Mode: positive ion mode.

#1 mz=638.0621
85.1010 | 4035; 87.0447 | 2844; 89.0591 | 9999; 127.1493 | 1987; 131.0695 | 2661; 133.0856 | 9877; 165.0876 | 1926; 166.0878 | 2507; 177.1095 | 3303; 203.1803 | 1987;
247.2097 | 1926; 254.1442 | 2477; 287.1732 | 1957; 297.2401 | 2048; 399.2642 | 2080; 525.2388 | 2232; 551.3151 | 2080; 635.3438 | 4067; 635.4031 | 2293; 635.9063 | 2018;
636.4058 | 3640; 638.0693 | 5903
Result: Fragments with one fitting formula: 89.0591 C4H9O2+, 87.0447 C4H7O2+, 85.1010 C6H13+. Often a marker: 89.0591 (polyethylene glycol unit); isomers are possible. Eluted at 6.1 min.

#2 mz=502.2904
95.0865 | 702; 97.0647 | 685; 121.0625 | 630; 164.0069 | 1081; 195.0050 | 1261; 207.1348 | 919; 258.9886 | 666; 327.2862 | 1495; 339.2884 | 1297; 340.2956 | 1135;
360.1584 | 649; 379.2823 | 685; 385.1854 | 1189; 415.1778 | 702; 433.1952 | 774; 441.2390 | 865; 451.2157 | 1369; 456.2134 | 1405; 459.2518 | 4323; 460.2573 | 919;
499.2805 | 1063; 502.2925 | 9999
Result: Composition C23H46NNaO7P+; not identified further. A better scan would help confirm this. Eluted at 5.9 min.

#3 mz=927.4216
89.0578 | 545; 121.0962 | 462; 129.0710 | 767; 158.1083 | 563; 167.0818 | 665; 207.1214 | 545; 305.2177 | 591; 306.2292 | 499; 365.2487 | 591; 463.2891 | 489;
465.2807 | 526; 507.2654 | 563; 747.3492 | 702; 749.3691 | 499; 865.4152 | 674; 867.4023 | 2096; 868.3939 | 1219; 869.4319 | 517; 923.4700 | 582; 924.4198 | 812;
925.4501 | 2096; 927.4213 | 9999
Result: Neutral losses: C2H4O2 to 867.4023. Fragments with one fitting formula: 121.0962 C4H13N2O2+. Eluted at 6.1 min.

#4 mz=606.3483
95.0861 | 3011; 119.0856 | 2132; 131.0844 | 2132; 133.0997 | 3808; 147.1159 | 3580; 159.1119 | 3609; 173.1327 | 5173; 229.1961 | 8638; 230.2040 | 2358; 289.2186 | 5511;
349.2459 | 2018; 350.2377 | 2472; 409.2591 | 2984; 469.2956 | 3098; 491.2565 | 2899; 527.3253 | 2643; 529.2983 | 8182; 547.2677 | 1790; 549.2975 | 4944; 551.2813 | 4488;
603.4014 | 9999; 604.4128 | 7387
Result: Best ion formula, uncertain: C29H52NO12+. A better scan would help confirm this. Eluted at 5.9 min.

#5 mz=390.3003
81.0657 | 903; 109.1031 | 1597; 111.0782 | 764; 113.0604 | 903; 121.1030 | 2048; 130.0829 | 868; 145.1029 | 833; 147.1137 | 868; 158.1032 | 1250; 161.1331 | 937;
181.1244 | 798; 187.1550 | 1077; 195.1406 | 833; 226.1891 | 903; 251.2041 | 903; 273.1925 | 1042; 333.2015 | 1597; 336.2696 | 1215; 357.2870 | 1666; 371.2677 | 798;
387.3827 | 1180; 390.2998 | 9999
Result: Composition C24H40NO3+; not identified further. Eluted at 6.0 min.

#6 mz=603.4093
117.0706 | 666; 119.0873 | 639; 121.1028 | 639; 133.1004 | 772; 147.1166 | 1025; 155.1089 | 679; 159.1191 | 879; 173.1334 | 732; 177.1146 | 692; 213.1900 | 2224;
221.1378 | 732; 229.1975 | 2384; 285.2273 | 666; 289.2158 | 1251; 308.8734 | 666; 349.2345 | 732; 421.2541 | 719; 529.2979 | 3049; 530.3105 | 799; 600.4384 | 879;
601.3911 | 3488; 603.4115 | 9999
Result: Fragments with one fitting formula: 147.1166 C11H15+, 133.1004 C10H13+, 117.0706 C9H9+. Eluted at 5.9 min.

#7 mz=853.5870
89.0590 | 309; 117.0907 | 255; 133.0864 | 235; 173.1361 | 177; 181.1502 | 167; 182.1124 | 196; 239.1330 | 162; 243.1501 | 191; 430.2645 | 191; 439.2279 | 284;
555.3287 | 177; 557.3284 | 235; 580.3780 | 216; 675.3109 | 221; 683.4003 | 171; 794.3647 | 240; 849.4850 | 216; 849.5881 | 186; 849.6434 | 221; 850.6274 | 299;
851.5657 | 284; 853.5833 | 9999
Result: Best ion formula, uncertain: C42H86NaO15+. This ion alone may not settle the call. Eluted at 6.0 min.

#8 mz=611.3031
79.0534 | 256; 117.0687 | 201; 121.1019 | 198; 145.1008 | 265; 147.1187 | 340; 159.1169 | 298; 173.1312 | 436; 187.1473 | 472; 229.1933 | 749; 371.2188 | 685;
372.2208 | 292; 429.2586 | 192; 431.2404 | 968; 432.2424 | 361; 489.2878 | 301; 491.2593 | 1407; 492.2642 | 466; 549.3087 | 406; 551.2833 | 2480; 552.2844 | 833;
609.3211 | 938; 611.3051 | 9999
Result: Best ion formula, uncertain: C29H48NaO12+. A better scan would help confirm this. Confidence 0.81. Eluted at 5.9 min.
Annotated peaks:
- 79.0534 = C6H7+
- 117.0687 = C9H9+
- 121.1019 = C9H13+
- 145.1008 = C11H13+
- 159.1169 = C12H15+
- 173.1312 = C13H17+
- 187.1473 = C14H19+
- 371.2188 = C21H32NaO4+
- 429.2586 = C24H38NaO5+
- 431.2404 = C23H36NaO6+
- 489.2878 = C21H45O12+
- 491.2593 = C25H40NaO8+
- 611.3051 = C29H48NaO12+ precursor

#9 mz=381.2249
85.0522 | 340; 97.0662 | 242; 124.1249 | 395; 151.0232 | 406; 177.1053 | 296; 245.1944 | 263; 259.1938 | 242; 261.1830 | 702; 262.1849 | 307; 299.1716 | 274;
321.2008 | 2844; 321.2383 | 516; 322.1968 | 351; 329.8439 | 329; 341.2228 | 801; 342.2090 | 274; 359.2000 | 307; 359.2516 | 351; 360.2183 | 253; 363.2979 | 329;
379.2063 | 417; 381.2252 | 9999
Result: Best ion formula, uncertain: C19H34NaO6+. Eluted at 6.0 min.

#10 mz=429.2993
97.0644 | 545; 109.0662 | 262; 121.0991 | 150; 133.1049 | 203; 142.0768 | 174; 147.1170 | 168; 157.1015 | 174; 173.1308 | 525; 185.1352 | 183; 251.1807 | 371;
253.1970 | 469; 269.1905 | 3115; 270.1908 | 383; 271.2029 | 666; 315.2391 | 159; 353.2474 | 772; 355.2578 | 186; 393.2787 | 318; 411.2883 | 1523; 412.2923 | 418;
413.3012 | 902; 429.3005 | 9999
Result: Composition C27H41O4+; not identified further. A better scan would help confirm this. Confidence 0.93. Eluted at 6.0 min.
Ranked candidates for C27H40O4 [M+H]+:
- CC1COC2(OC3CC4C5CC(O)C6CC=CCC6(C)C5CCC4(C)C3C2C)C(=O)C1, p=8%
- Bufospirostenin A, C=C1CCC2(OC1)OC1CC3C4CC=C5CC(O)CC5C(C)(O)C4CCC3(C)C1C2C, p=8%
- C=C1COC2(OC3CC4C5CC=C6CC(O)CCC6(C)C5CCC4(C)C3C2C)C(O)C1 (in silico), p=3%
- C=C1CCC(O)CC1=CC=C1CCCC2(C)C1CCC2C(C)C1CC(O)(C2CC2)OO1, p=3%
- none of these, p=78%
Annotated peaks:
- 97.0644 = C6H9O+
- 147.1170 = C11H15+
- 157.1015 = C12H13+
- 269.1905 = C19H25O+
- 353.2474 = C24H33O2+
- 393.2787 = C27H37O2+
- 411.2883 = C27H39O3+

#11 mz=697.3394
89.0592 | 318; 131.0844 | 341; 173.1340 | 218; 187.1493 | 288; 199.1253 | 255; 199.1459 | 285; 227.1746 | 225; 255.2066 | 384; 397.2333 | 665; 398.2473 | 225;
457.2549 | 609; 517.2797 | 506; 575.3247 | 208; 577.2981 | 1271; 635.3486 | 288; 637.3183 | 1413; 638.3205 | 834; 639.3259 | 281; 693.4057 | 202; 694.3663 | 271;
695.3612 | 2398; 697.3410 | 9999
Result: Best ion formula, uncertain: C33H54NaO14+. A better scan would help confirm this. Confidence 0.80. Eluted at 6.0 min.
Annotated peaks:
- 89.0592 = C4H9O2+
- 131.0844 = C10H11+
- 397.2333 = C23H34NaO4+
- 457.2549 = C25H38NaO6+
- 575.3247 = C25H51O14+
- 637.3183 = C31H50NaO12+
- 697.3410 = C33H54NaO14+ precursor

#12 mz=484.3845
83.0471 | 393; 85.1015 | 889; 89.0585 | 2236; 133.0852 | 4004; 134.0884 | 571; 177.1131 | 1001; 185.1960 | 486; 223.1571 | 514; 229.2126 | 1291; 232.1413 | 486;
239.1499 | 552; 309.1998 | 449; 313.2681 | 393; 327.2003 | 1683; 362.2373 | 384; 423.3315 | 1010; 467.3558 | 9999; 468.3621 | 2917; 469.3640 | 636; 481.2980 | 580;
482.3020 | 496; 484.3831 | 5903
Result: Best ion formula, uncertain: C24H54NO8+. A better scan would help confirm this. Confidence 0.70. Eluted at 5.9 min.
Ranked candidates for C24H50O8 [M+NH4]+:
- CCCCCCCCCCOCCOCCOCCOCCOCCOCCOCCO, p=24%
- none of these, p=76%
Annotated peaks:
- 85.1015 = C6H13+
- 133.0852 = C6H13O3+
- 239.1499 = C10H23O6+
- 327.2003 = C14H31O8+
- 423.3315 = C22H47O7+
- 467.3558 = C24H51O8+
- 484.3831 = C24H54NO8+ precursor

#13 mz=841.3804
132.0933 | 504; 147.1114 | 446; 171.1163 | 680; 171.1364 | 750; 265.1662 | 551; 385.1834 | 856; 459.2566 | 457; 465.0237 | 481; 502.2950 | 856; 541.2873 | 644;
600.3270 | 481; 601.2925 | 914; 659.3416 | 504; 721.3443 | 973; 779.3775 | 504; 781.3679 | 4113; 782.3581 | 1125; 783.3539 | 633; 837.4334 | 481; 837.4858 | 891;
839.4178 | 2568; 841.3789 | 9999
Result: Best ion formula, uncertain: C41H54N8NaO10+. A better scan would help confirm this. Confidence 0.71. Eluted at 6.0 min.
Annotated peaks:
- 132.0933 = C10H12+•
- 171.1163 = C13H15+
- 781.3679 = C41H49N8O8+
- 782.3581 = C40H51N6NaO9+•
- 841.3789 = C41H54N8NaO10+ precursor

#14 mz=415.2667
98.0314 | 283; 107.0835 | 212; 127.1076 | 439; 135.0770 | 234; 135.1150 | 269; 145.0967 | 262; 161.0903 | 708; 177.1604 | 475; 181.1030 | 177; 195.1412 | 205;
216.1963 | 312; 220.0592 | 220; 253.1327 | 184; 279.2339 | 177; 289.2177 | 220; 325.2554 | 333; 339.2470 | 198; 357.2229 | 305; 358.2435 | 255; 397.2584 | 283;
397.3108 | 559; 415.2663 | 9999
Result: Best ion formula, uncertain: C22H39O7+. A better scan would help confirm this. Eluted at 5.9 min.

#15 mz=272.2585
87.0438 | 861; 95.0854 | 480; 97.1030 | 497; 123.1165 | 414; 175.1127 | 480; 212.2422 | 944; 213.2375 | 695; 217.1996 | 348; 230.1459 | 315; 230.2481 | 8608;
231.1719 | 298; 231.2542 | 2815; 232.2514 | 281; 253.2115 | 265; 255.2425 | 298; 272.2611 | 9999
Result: Neutral losses: C2H2O to 230.2481. Fragments with one fitting formula: 87.0438 C4H7O2+. Eluted at 6.0 min.

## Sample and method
Source: Homo sapiens
MS platform: maXis
Study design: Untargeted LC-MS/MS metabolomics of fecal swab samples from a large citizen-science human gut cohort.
Material: feces
Clinical group: unhealthy (not otherwise specified)
Extract: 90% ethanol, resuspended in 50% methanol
Study: AmericanGut3K dataset
Tags: Fecal
